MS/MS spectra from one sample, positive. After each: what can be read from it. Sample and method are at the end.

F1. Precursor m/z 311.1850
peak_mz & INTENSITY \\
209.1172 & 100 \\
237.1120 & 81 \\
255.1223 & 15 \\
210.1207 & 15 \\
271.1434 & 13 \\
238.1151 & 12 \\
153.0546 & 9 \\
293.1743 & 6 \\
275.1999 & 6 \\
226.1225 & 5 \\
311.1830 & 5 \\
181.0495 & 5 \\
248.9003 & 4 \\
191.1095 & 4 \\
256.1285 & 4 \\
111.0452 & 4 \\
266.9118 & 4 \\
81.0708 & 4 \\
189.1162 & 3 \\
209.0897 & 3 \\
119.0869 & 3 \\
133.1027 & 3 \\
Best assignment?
Ion C17H27O5+, likely [M+H]+ of C17H26O5; structure open. Confidence 0.86. Observed at 273 s.
Peaks:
- m/z 153.0546 C8H9O3+
- m/z 181.0495 C9H9O4+
- m/z 209.1172 C12H17O3+
- m/z 237.1120 C13H17O4+ (loss of C4H10O)
- m/z 255.1223 C13H19O5+ (loss of C4H8)
- m/z 293.1743 C17H25O4+ (loss of H2O)
- m/z 311.1830 C17H27O5+ (precursor)

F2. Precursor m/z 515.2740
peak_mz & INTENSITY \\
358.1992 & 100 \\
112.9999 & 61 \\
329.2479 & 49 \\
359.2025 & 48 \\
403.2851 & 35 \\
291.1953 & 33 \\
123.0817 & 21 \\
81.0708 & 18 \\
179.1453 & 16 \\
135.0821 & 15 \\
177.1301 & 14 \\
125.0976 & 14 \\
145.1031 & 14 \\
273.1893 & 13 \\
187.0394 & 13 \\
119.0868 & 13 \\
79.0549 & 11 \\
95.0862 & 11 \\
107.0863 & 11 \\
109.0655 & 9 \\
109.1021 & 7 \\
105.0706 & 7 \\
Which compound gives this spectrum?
Low-mass fragments fit 109.1021 C8H13+, 109.0655 C7H9O+, 107.0863 C8H11+, 105.0706 C8H9+, 95.0862 C7H11+, 81.0708 C6H9+, 79.0549 C6H7+. Observed at 268 s.

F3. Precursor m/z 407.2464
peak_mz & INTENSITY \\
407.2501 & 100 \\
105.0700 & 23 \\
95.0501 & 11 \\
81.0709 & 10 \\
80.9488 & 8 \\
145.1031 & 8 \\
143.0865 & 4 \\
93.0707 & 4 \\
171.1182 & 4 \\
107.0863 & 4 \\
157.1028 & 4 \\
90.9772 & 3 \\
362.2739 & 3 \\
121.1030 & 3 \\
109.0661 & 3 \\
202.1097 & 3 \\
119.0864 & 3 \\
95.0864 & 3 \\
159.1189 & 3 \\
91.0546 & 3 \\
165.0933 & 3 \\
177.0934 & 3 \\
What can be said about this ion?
Low-mass fragments fit 143.0865 C11H11+, 119.0864 C9H11+, 107.0863 C8H11+, 105.0700 C8H9+, 95.0864 C7H11+, 95.0501 C6H7O+, 93.0707 C7H9+, 91.0546 C7H7+, 81.0709 C6H9+. Observed at 272 s.

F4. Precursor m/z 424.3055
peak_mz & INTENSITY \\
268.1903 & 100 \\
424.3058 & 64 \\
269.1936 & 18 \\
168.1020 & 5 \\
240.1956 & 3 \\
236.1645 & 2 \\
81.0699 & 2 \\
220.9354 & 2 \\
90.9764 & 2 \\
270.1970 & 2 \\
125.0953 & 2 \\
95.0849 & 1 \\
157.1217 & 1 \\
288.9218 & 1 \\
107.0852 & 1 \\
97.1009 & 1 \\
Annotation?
Candidate ion formulas, none certain: C24H42NO5+, score 0.73. Under C24H42NO5+: fragment formulas: 268.1903 C15H26NO3+, 168.1020 C9H14NO2+. Observed at 267 s.

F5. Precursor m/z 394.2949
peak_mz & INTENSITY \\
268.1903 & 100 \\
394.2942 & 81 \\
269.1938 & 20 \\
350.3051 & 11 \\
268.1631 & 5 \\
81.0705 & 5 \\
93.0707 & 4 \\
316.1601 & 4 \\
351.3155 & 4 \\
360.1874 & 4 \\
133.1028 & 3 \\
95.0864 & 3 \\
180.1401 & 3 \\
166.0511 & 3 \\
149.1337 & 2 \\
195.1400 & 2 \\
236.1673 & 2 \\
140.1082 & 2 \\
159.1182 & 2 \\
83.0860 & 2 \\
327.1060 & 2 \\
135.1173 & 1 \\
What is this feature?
Tentative composition C23H40NO4+. This scan alone may not settle the call. Confidence 0.81. Observed at 272 s.
Peaks:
- m/z 81.0705 C6H9+
- m/z 268.1903 C15H26NO3+
- m/z 350.3051 C22H40NO2+ (loss of CO2)
- m/z 394.2942 C23H40NO4+ (precursor)

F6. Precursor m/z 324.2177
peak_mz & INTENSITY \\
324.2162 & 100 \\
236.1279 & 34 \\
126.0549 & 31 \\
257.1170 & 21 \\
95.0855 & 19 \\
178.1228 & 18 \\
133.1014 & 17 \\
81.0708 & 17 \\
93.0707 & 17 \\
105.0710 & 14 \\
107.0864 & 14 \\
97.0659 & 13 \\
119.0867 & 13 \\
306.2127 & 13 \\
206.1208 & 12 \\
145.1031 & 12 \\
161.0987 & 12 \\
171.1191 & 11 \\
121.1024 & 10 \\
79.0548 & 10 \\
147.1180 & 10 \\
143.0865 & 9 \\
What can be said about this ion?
Tentative composition C18H30NO4+. Confidence 0.63. Observed at 269 s.
Peaks:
- m/z 79.0548 C6H7+
- m/z 81.0708 C6H9+
- m/z 93.0707 C7H9+
- m/z 95.0855 C7H11+
- m/z 97.0659 C6H9O+
- m/z 107.0864 C8H11+
- m/z 126.0549 C6H8NO2+
- m/z 133.1014 C10H13+
- m/z 143.0865 C11H11+
- m/z 178.1228 C11H16NO+
- m/z 236.1279 C13H18NO3+ (loss of C5H12O)
- m/z 324.2162 C18H30NO4+ (precursor)

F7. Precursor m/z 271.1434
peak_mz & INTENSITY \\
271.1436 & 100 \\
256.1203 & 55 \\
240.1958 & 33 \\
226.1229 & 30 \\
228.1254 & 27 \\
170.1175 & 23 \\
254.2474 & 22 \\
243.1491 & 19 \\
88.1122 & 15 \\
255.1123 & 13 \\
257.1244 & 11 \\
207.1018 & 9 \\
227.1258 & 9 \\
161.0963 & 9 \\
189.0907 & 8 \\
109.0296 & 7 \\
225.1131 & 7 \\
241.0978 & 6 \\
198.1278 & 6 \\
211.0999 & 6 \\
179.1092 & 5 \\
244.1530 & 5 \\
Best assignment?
Ion C16H19N2O2+, likely [M+H]+ of C16H18N2O2; structure open. This scan alone may not settle the call. Confidence 0.82. Observed at 271 s.
Peaks:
- m/z 161.0963 C11H13O+
- m/z 189.0907 C12H13O2+ (loss of C4H6N2)
- m/z 198.1278 C14H16N+ (loss of C2H3NO2)
- m/z 211.0999 C14H13NO+•
- m/z 226.1229 C15H16NO+ (loss of CH3NO)
- m/z 228.1254 C14H16N2O+•
- m/z 241.0978 C14H13N2O2+ (loss of C2H6)
- m/z 243.1491 C15H19N2O+ (loss of CO)
- m/z 255.1123 C15H15N2O2+ (loss of CH4)
- m/z 256.1203 C15H16N2O2+•
- m/z 271.1436 C16H19N2O2+ (precursor)

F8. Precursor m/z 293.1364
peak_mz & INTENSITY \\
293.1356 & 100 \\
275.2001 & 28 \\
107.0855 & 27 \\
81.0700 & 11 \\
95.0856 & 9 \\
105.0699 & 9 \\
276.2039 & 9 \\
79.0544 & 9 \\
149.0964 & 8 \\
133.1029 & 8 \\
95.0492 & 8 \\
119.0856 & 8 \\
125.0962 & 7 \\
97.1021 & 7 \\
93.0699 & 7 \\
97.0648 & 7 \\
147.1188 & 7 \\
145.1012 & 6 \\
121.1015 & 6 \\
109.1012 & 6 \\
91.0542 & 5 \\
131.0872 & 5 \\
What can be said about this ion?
Tentative composition C14H22NaO5+. This ion alone may not settle the call. Confidence 0.82. Observed at 271 s.
Peaks:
- m/z 79.0544 C6H7+
- m/z 81.0700 C6H9+
- m/z 91.0542 C7H7+
- m/z 93.0699 C7H9+
- m/z 95.0492 C6H7O+
- m/z 95.0856 C7H11+
- m/z 97.0648 C6H9O+
- m/z 97.1021 C7H13+
- m/z 105.0699 C8H9+
- m/z 107.0855 C8H11+
- m/z 109.1012 C8H13+
- m/z 119.0856 C9H11+
- m/z 121.1015 C9H13+
- m/z 125.0962 C8H13O+
- m/z 145.1012 C11H13+
- m/z 149.0964 C10H13O+
- m/z 293.1356 C14H22NaO5+ (precursor)

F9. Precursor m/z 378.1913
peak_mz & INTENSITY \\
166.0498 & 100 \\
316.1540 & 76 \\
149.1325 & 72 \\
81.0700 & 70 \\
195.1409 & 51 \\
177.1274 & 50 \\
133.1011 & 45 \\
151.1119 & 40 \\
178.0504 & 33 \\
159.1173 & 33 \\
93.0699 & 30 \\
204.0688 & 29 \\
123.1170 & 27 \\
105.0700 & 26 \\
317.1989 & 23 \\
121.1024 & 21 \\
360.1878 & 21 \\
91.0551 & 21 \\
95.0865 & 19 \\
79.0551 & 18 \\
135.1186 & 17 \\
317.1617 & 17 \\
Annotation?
Low-mass fragments fit 159.1173 C12H15+, 149.1325 C11H17+, 133.1011 C10H13+, 123.1170 C9H15+, 105.0700 C8H9+, 95.0865 C7H11+, 93.0699 C7H9+, 91.0551 C7H7+, 81.0700 C6H9+, 79.0551 C6H7+. Observed at 273 s.

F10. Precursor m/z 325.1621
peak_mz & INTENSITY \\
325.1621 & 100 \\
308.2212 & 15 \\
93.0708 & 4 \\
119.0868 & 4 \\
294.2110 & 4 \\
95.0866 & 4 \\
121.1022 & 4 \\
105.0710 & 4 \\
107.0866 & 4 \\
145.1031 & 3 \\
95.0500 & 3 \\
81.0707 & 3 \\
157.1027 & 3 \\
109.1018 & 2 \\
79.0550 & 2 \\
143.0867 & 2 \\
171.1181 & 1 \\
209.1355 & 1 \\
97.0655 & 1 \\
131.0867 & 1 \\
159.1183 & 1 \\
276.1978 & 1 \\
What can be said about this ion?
Tentative composition C15H26NaO6+. This ion alone may not settle the call. Observed at 273 s.

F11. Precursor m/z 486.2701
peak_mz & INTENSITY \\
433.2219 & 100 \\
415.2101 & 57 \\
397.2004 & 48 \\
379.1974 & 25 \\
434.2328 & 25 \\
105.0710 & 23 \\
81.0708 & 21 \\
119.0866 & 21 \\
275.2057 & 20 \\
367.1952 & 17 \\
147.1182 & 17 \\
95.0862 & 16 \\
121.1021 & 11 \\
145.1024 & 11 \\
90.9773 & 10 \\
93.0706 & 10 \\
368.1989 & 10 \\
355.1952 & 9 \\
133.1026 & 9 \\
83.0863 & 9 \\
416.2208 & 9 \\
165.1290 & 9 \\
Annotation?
Tentative composition C24H40NO9+. Confidence 0.76. Observed at 266 s.
Peaks:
- m/z 81.0708 C6H9+
- m/z 83.0863 C6H11+
- m/z 93.0706 C7H9+
- m/z 95.0862 C7H11+
- m/z 119.0866 C9H11+
- m/z 121.1021 C9H13+
- m/z 355.1952 C15H31O9+
- m/z 367.1952 C16H31O9+
- m/z 379.1974 C17H31O9+
- m/z 397.2004 C24H29O5+ (loss of H11NO4)
- m/z 415.2101 C24H31O6+ (loss of H9NO3)
- m/z 433.2219 C24H33O7+ (loss of 2 H2O + NH3)
- m/z 434.2328 C24H34O7+•

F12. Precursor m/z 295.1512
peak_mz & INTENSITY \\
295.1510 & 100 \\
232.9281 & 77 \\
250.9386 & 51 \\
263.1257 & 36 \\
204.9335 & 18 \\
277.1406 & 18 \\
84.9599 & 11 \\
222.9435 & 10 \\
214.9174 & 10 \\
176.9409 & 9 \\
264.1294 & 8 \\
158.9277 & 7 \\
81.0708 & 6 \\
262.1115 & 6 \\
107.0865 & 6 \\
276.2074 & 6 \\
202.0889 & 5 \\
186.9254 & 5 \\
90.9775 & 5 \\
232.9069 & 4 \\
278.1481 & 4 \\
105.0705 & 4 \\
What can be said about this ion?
Ion C14H24NaO5+, likely [M+Na]+ of C14H24O5; structure open. Much of the strong signal is not assigned to this ion. Observed at 267 s.

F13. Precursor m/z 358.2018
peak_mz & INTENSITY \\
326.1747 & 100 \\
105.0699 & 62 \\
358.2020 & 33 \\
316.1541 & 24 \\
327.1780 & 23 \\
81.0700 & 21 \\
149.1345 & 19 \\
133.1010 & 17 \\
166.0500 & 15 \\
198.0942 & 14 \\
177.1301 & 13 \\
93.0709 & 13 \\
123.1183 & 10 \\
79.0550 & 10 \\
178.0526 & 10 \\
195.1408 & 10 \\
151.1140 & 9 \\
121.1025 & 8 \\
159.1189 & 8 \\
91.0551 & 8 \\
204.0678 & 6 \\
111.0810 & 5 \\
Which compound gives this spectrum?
Losses from the precursor: CH4O to 326.1747, C3H6 to 316.1541. Low-mass fragments fit 133.1010 C10H13+, 111.0810 C7H11O+, 105.0699 C8H9+, 93.0709 C7H9+, 91.0551 C7H7+, 81.0700 C6H9+, 79.0550 C6H7+. Observed at 274 s.

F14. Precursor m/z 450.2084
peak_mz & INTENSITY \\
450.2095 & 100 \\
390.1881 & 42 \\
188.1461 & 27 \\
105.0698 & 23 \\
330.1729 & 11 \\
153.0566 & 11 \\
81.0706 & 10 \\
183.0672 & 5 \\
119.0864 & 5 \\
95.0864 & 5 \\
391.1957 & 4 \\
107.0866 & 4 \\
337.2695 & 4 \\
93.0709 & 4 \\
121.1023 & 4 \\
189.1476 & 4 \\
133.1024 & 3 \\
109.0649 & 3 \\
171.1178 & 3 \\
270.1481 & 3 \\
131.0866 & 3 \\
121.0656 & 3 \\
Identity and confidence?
Losses from the precursor: C2H4O2 to 390.1881. Low-mass fragments fit 171.1178 C13H15+, 131.0866 C10H11+, 121.1023 C9H13+, 121.0656 C8H9O+, 119.0864 C9H11+, 107.0866 C8H11+, 105.0698 C8H9+, 95.0864 C7H11+, 93.0709 C7H9+, 81.0706 C6H9+. Observed at 271 s.

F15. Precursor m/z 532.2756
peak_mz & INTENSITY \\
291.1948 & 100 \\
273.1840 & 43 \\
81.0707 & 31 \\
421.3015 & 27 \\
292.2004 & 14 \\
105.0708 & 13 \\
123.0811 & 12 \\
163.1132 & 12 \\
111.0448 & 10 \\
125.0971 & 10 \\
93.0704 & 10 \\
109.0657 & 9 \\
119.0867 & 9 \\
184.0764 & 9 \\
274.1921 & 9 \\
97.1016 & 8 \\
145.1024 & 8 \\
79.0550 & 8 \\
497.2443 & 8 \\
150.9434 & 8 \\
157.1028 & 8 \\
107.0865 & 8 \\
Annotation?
Low-mass fragments fit 125.0971 C8H13O+, 123.0811 C8H11O+, 111.0448 C6H7O2+, 109.0657 C7H9O+, 107.0865 C8H11+, 105.0708 C8H9+, 97.1016 C7H13+, 93.0704 C7H9+, 81.0707 C6H9+, 79.0550 C6H7+. Observed at 269 s.

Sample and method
Organism or sample type: Zea mays with Bacillus subtilis
Mass spectrometer: Q-Exactive
Preparation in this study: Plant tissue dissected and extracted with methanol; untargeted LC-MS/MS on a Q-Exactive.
Extract: methanol
Material: corn plant tissue
Treatment: Bacillus subtilis inoculation
Study: Corn-Bacillus Interaction V
Keywords: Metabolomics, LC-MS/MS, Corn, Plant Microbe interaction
